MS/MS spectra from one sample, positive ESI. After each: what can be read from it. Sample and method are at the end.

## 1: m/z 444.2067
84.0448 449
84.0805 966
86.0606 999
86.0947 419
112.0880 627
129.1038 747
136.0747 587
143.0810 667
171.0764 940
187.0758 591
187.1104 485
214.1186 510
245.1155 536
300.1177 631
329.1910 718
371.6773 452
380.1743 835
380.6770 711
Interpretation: Small ions: 143.0810 C6H11N2O2+, 86.0606 C4H8NO+, 84.0805 C5H10N+, 84.0448 C4H6NO+. It comes off at 133 s.

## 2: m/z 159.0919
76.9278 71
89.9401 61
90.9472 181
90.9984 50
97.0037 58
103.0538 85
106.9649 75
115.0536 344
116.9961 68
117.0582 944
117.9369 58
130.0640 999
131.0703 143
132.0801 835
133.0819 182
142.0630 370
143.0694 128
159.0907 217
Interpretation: Ion C10H11N2+, likely [M+H]+ of C10H10N2; structure open. A better scan would help confirm this. It comes off at 125 s.
Possible structures for C10H10N2 [M+H]+ (probability): 1,2,3,4-tetrahydropyrrolo[2,3-b]indole, c1ccc2c3c([nH]c2c1)NCC3: 0.35 | 3-(aziridin-2-yl)-1H-indole, c1ccc2c(C3CN3)c[nH]c2c1: 0.13 | 2-(1H-indol-3-yl)ethanimine, N=CCc1c[nH]c2ccccc12: 0.07 | something else: 0.45
Annotated peaks: 103.0538 C8H7+ loss of C2H4N2 | 115.0536 C9H7+ loss of CH4N2 | 117.0582 C8H7N+• | 132.0801 C9H10N+ loss of HCN | 159.0907 C10H11N2+ (precursor)

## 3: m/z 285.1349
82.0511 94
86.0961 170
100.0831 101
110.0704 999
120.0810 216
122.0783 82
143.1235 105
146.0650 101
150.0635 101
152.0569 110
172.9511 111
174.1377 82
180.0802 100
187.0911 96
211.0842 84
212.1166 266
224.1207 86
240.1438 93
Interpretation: Ion C15H17N4O2+, likely [M+H]+ of C15H16N4O2; structure open. A better scan would help confirm this. It comes off at 115 s.
Possible structures for C15H16N4O2 [M+H]+ (probability): CYCLO(-HIS-PHE), O=C1NC(Cc2cnc[nH]2)C(=O)NC1Cc1ccccc1: 0.32 | something else: 0.68
Annotated peaks: 86.0961 C5H12N+ loss of C10H5N3O2 | 110.0704 C5H8N3+ loss of C10H9NO2 | 120.0810 C8H10N+ loss of C7H7N3O2 | 180.0802 C13H10N+ loss of C2H7N3O2

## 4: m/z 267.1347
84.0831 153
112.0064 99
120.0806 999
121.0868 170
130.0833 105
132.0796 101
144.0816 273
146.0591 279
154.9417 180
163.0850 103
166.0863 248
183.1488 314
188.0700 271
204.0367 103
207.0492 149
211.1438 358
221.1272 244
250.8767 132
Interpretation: Ion C13H19N2O4+, likely [M+H]+ of C13H18N2O4; structure open. It comes off at 126 s.
Possible structures for C13H18N2O4 [M+H]+ (probability): H-Thr-Phe-OH, CC(O)C(N)C(=O)NC(Cc1ccccc1)C(=O)O: 0.15 | 2-(2-hydroxypropylcarbamoylamino)-3-phenylpropanoic acid, CC(O)CNC(=O)NC(Cc1ccccc1)C(=O)O: 0.05 | something else: 0.80
Annotated peaks: 120.0806 C8H10N+ loss of C5H9NO4 | 144.0816 C10H10N+ loss of C3H9NO4 | 146.0591 C9H8NO+ loss of C4H11NO3 | 166.0863 C9H12NO2+ loss of C4H7NO2 | 183.1488 C10H19N2O+ loss of C3O3 | 188.0700 C11H10NO2+ loss of C2H9NO2 | 211.1438 C11H19N2O2+ loss of C2O2 | 221.1272 C12H17N2O2+ loss of CH2O2

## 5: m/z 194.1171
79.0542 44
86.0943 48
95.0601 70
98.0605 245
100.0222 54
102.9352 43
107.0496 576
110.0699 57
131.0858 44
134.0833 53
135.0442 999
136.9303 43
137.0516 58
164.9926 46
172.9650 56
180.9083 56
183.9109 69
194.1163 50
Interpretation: Ion C11H16NO2+, likely [M+H]+ of C11H15NO2; structure open. It comes off at 132 s.
Annotated peaks: 79.0542 C6H7+ loss of C5H9NO2 | 98.0605 C5H8NO+ loss of C6H8O | 107.0496 C7H7O+ loss of C4H9NO | 131.0858 C10H11+ loss of CH5NO2 | 135.0442 C8H7O2+ loss of C3H9N | 194.1163 C11H16NO2+ (precursor)

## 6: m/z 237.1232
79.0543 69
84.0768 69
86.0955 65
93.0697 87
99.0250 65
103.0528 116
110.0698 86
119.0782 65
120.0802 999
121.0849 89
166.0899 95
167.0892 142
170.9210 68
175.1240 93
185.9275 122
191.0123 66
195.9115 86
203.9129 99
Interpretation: Ion C12H17N2O3+, likely [M+H]+ of C12H16N2O3; structure open. It comes off at 119 s.
Possible structures for C12H16N2O3 [M+H]+ (probability): beta-Ala-Phe, NCCC(=O)NC(Cc1ccccc1)C(=O)O: 0.16 | Ala-phe, CC(N)C(=O)NC(Cc1ccccc1)C(=O)O: 0.05 | something else: 0.79
Annotated peaks: 79.0543 C6H7+ loss of C6H10N2O3 | 86.0955 C5H12N+ loss of C7H5NO3 | 93.0697 C7H9+ loss of C5H8N2O3 | 120.0802 C8H10N+ loss of C4H7NO3

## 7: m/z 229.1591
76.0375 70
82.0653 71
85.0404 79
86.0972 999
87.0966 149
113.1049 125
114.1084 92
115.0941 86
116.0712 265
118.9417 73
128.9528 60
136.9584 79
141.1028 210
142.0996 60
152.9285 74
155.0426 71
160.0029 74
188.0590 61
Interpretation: No confident match or formula. It comes off at 120 s.

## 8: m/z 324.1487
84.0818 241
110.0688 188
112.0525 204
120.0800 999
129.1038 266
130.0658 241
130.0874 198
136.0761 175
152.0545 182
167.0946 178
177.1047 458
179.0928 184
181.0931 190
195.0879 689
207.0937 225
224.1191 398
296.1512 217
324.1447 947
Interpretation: Small ions: 136.0761 C8H10NO+, 130.0658 C9H8N+, 120.0800 C8H10N+. It comes off at 132 s.

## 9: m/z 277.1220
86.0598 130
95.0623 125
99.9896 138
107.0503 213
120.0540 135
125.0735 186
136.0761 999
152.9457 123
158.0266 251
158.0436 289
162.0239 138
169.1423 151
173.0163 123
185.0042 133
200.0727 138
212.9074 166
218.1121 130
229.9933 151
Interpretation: Small ions: 86.0598 C4H8NO+. It comes off at 122 s.

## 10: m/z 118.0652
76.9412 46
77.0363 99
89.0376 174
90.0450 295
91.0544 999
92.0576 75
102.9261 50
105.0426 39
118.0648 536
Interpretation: The ion is C8H8N+. A better scan would help confirm this. It comes off at 126 s.
Annotated peaks: 89.0376 C7H5+ loss of CH3N | 91.0544 C7H7+ loss of HCN | 118.0648 C8H8N+ (precursor)

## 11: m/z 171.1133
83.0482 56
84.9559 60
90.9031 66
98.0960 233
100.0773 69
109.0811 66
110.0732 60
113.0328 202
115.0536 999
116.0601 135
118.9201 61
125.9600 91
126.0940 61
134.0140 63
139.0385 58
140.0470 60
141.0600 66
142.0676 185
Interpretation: Best ion formula, uncertain: C8H15N2O2+. Much of the strong signal is not assigned to this ion. It comes off at 125 s.

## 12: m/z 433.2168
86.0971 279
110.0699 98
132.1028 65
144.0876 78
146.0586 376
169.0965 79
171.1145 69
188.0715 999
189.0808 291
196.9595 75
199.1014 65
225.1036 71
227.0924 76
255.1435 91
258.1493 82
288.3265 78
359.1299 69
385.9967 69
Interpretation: Small ions: 86.0971 C5H12N+. It comes off at 127 s.

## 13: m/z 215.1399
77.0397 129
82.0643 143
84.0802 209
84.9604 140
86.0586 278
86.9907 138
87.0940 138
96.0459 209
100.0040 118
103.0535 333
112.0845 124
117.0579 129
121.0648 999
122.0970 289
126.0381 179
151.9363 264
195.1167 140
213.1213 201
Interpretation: The ion is C10H19N2O3+. A better scan would help confirm this. It comes off at 115 s.

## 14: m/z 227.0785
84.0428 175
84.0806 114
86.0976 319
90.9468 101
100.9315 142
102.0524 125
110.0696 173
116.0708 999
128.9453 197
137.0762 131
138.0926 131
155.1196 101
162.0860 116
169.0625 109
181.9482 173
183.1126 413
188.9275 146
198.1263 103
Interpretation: Small ions: 116.0708 C5H10NO2+, 84.0806 C5H10N+. It comes off at 127 s.

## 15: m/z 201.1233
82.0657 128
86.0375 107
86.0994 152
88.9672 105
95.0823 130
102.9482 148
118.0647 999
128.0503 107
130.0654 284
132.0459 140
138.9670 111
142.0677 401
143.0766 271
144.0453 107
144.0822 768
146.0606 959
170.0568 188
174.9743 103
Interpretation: Best ion formula, uncertain: C9H17N2O3+. Much of the strong signal is not assigned to this ion. It comes off at 127 s.

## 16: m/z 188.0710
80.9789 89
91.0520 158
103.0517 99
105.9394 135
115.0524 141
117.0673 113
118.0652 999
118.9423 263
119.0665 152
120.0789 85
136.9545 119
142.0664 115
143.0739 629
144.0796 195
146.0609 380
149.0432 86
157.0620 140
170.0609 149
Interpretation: The ion is C11H10NO2+. It comes off at 121 s.

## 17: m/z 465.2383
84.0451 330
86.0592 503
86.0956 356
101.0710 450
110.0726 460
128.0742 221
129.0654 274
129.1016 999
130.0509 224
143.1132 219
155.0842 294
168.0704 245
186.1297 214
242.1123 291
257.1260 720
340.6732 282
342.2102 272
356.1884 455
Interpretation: Small ions: 129.0654 C5H9N2O2+, 101.0710 C4H9N2O+, 86.0956 C5H12N+, 86.0592 C4H8NO+, 84.0451 C4H6NO+. It comes off at 133 s.

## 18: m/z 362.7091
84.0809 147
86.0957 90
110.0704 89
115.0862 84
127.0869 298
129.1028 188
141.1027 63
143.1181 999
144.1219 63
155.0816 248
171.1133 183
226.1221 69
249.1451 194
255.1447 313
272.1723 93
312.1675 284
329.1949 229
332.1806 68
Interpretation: Small ions: 143.1181 C7H15N2O+, 141.1027 C7H13N2O+, 129.1028 C6H13N2O+, 127.0869 C6H11N2O+, 115.0862 C5H11N2O+, 110.0704 C5H8N3+, 86.0957 C5H12N+, 84.0809 C5H10N+. It comes off at 134 s.

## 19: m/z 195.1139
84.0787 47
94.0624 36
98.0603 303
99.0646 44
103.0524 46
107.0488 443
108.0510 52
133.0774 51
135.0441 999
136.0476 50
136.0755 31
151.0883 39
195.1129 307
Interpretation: The ion is C10H15N2O2+. A better scan would help confirm this. It comes off at 134 s.
Annotated peaks: 98.0603 C5H8NO+ loss of C5H7NO | 107.0488 C7H7O+ loss of C3H8N2O | 135.0441 C8H7O2+ loss of C2H8N2 | 195.1129 C10H15N2O2+ (precursor)

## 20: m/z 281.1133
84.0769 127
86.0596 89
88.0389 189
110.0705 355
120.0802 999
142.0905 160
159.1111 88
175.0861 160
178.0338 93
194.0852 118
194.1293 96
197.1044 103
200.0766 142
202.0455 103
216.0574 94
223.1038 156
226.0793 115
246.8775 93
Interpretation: [M+H]+ of C13H16N2O5; a weak lead is Asp-Phe, NC(CC(=O)O)C(=O)NC(Cc1ccccc1)C(=O)O or something close to it. Class: Carboxylic acids and derivatives. It comes off at 132 s.
Possible structures for C13H16N2O5 [M+H]+ (probability): Asp-Phe, NC(CC(=O)O)C(=O)NC(Cc1ccccc1)C(=O)O: 0.58 | H-phe-asp-oh, NC(Cc1ccccc1)C(=O)NC(CC(=O)O)C(=O)O: 0.15 | something else: 0.27
Annotated peaks: 86.0596 C4H8NO+ loss of C9H9NO4 | 88.0389 C3H6NO2+ loss of C10H11NO3 | 120.0802 C8H10N+ loss of C5H7NO5 | 175.0861 C10H11N2O+ loss of C3H6O4 | 197.1044 C10H15NO3+•

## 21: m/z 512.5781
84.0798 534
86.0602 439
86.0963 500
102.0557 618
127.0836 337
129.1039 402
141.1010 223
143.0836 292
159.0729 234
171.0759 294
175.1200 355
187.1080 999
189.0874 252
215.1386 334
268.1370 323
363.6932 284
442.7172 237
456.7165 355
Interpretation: Small ions: 171.0759 C7H11N2O3+, 102.0557 C4H8NO2+, 86.0963 C5H12N+, 86.0602 C4H8NO+, 84.0798 C5H10N+. It comes off at 133 s.

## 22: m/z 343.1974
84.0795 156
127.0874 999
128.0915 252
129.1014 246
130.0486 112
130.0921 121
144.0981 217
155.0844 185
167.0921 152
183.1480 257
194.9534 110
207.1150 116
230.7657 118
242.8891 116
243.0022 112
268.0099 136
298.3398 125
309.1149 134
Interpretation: The ion is C15H27N4O5+. A better scan would help confirm this. It comes off at 127 s.

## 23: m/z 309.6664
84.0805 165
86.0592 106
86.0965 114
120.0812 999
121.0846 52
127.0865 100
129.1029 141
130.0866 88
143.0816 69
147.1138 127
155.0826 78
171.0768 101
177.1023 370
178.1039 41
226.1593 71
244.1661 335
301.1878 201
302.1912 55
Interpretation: Small ions: 86.0965 C5H12N+, 86.0592 C4H8NO+, 84.0805 C5H10N+. It comes off at 137 s.

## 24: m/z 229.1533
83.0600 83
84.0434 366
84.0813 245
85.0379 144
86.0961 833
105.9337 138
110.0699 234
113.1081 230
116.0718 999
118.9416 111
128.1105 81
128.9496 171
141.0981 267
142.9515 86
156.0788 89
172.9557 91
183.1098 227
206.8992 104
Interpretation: The ion is C11H21N2O3+. A better scan would help confirm this. It comes off at 132 s.

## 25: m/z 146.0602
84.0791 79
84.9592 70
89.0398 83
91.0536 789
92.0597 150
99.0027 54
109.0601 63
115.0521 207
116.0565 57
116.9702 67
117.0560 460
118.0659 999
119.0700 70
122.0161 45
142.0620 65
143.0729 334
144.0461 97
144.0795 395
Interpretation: The ion is C9H8NO+. A better scan would help confirm this. It comes off at 124 s.
Annotated peaks: 91.0536 C7H7+ loss of C2HNO | 118.0659 C8H8N+ loss of CO

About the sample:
Mass spectrometer: maXis
Sample metadata: time: 72 h anaerobic incubation; method: polar C18 reverse phase, positive ESI, maXis Q-ToF; extract: methanol; run type: medium control
Project: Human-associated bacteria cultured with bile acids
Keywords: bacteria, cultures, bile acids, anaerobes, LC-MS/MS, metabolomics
